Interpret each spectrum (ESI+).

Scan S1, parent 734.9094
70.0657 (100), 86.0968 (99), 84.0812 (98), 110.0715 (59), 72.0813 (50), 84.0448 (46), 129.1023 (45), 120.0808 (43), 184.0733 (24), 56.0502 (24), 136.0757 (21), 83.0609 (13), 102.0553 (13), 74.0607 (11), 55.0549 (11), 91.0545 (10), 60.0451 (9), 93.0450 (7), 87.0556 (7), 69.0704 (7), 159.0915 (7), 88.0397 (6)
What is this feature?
Low-mass fragments fit 159.0915 C10H11N2+, 120.0808 C8H10N+, 110.0715 C5H8N3+, 102.0553 C4H8NO2+, 93.0450 C5H5N2+, 91.0545 C7H7+, 88.0397 C3H6NO2+, 87.0556 C3H7N2O+, 86.0968 C5H12N+, 84.0812 C5H10N+, 84.0448 C4H6NO+, 83.0609 C4H7N2+, 74.0607 C3H8NO+, 72.0813 C4H10N+, 70.0657 C4H8N+, 69.0704 C5H9+, 60.0451 C2H6NO+, 56.0502 C3H6N+, 55.0549 C4H7+. Possible markers: 120.0808 (phenylalanine immonium), 110.0715 (histidine immonium), 84.0812 (lysine or pipecolate immonium). It comes off at 362 s.

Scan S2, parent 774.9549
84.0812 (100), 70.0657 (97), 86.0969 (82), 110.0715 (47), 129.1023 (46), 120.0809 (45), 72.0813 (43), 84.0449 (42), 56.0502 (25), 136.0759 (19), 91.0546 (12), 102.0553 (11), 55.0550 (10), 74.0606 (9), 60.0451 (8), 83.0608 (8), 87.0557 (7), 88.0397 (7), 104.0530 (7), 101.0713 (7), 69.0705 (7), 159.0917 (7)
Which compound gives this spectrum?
Low-mass fragments fit 159.0917 C10H11N2+, 120.0809 C8H10N+, 110.0715 C5H8N3+, 102.0553 C4H8NO2+, 101.0713 C4H9N2O+, 91.0546 C7H7+, 88.0397 C3H6NO2+, 87.0557 C3H7N2O+, 86.0969 C5H12N+, 84.0812 C5H10N+, 84.0449 C4H6NO+, 83.0608 C4H7N2+, 74.0606 C3H8NO+, 72.0813 C4H10N+, 70.0657 C4H8N+, 69.0705 C5H9+, 60.0451 C2H6NO+, 56.0502 C3H6N+, 55.0550 C4H7+. Possible markers: 120.0809 (phenylalanine immonium), 110.0715 (histidine immonium), 86.0969 (leucine or isoleucine immonium). It comes off at 363 s.

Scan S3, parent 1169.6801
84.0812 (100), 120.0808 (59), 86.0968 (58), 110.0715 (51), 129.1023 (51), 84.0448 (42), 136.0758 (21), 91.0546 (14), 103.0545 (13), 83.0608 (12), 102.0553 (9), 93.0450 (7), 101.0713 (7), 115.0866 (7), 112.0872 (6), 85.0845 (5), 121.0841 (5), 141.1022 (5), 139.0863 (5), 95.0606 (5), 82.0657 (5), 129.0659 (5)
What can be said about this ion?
Low-mass fragments fit 120.0808 C8H10N+, 115.0866 C5H11N2O+, 112.0872 C5H10N3+, 110.0715 C5H8N3+, 103.0545 C8H7+, 102.0553 C4H8NO2+, 101.0713 C4H9N2O+, 93.0450 C5H5N2+, 91.0546 C7H7+, 86.0968 C5H12N+, 84.0812 C5H10N+, 84.0448 C4H6NO+, 83.0608 C4H7N2+. Possible markers: 120.0808 (phenylalanine immonium), 110.0715 (histidine immonium), 86.0968 (leucine or isoleucine immonium). It comes off at 364 s.

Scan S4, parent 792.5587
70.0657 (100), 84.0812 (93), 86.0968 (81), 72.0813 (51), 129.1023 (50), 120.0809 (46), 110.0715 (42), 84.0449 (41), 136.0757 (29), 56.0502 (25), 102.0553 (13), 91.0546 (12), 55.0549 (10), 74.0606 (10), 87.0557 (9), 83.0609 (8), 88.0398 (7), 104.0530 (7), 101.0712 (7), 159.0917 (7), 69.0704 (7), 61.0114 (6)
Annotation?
Low-mass fragments fit 159.0917 C10H11N2+, 120.0809 C8H10N+, 110.0715 C5H8N3+, 102.0553 C4H8NO2+, 101.0712 C4H9N2O+, 91.0546 C7H7+, 88.0398 C3H6NO2+, 87.0557 C3H7N2O+, 86.0968 C5H12N+, 84.0812 C5H10N+, 84.0449 C4H6NO+, 83.0609 C4H7N2+, 74.0606 C3H8NO+, 72.0813 C4H10N+, 70.0657 C4H8N+, 69.0704 C5H9+, 56.0502 C3H6N+, 55.0549 C4H7+. Possible markers: 120.0809 (phenylalanine immonium), 110.0715 (histidine immonium), 86.0968 (leucine or isoleucine immonium). It comes off at 365 s.

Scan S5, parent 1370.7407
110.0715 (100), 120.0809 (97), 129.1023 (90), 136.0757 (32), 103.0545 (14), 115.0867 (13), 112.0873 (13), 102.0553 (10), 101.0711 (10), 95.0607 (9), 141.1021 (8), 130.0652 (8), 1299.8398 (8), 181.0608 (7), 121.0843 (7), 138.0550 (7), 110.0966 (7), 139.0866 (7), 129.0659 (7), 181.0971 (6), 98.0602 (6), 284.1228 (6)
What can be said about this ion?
Low-mass fragments fit 130.0652 C9H8N+, 129.0659 C5H9N2O2+, 120.0809 C8H10N+, 115.0867 C5H11N2O+, 110.0966 C7H12N+, 110.0715 C5H8N3+, 103.0545 C8H7+, 102.0553 C4H8NO2+, 101.0711 C4H9N2O+, 95.0607 C5H7N2+. Possible markers: 120.0809 (phenylalanine immonium), 110.0715 (histidine immonium). It comes off at 365 s.

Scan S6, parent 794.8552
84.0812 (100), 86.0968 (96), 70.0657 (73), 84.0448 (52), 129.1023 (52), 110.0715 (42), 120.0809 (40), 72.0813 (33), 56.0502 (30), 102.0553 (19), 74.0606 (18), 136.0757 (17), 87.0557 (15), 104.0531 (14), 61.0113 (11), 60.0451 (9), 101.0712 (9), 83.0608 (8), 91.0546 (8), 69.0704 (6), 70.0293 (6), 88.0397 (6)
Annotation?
Low-mass fragments fit 120.0809 C8H10N+, 110.0715 C5H8N3+, 102.0553 C4H8NO2+, 101.0712 C4H9N2O+, 91.0546 C7H7+, 88.0397 C3H6NO2+, 87.0557 C3H7N2O+, 86.0968 C5H12N+, 84.0812 C5H10N+, 84.0448 C4H6NO+, 83.0608 C4H7N2+, 74.0606 C3H8NO+, 72.0813 C4H10N+, 70.0657 C4H8N+, 70.0293 C3H4NO+, 69.0704 C5H9+, 60.0451 C2H6NO+, 56.0502 C3H6N+. Possible markers: 120.0809 (phenylalanine immonium), 110.0715 (histidine immonium), 86.0968 (leucine or isoleucine immonium). It comes off at 365 s.

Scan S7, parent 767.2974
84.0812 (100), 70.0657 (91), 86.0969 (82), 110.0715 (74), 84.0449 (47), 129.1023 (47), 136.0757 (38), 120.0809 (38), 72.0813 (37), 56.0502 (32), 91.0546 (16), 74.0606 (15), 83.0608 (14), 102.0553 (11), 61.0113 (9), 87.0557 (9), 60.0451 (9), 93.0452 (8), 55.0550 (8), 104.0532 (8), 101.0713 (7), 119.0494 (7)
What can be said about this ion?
Low-mass fragments fit 120.0809 C8H10N+, 110.0715 C5H8N3+, 102.0553 C4H8NO2+, 101.0713 C4H9N2O+, 93.0452 C5H5N2+, 91.0546 C7H7+, 87.0557 C3H7N2O+, 86.0969 C5H12N+, 84.0812 C5H10N+, 84.0449 C4H6NO+, 83.0608 C4H7N2+, 74.0606 C3H8NO+, 72.0813 C4H10N+, 70.0657 C4H8N+, 60.0451 C2H6NO+, 56.0502 C3H6N+, 55.0550 C4H7+. Possible markers: 120.0809 (phenylalanine immonium), 110.0715 (histidine immonium), 91.0546 (benzyl or tropylium). It comes off at 365 s.

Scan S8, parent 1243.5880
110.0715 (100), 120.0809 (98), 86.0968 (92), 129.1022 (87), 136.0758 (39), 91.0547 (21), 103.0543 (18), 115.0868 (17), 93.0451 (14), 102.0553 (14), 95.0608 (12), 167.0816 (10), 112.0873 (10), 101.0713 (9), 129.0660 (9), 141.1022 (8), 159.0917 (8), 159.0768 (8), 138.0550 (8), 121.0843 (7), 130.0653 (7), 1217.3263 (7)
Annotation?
Low-mass fragments fit 159.0917 C10H11N2+, 159.0768 C6H11N2O3+, 130.0653 C9H8N+, 129.0660 C5H9N2O2+, 120.0809 C8H10N+, 115.0868 C5H11N2O+, 110.0715 C5H8N3+, 103.0543 C8H7+, 102.0553 C4H8NO2+, 101.0713 C4H9N2O+, 95.0608 C5H7N2+, 93.0451 C5H5N2+, 91.0547 C7H7+, 86.0968 C5H12N+. Possible markers: 120.0809 (phenylalanine immonium), 110.0715 (histidine immonium), 91.0547 (benzyl or tropylium). It comes off at 366 s.

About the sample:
Organism: Golden Syrian hamster
Acquired on: Q Exactive Plus
Study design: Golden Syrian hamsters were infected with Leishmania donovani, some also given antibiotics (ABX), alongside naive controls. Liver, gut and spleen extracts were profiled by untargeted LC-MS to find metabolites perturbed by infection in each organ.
Sample: treatment: antibiotics; method: C8 column, positive mode, Q Exactive Plus; material: liver; health: infected with Leishmania donovani
Data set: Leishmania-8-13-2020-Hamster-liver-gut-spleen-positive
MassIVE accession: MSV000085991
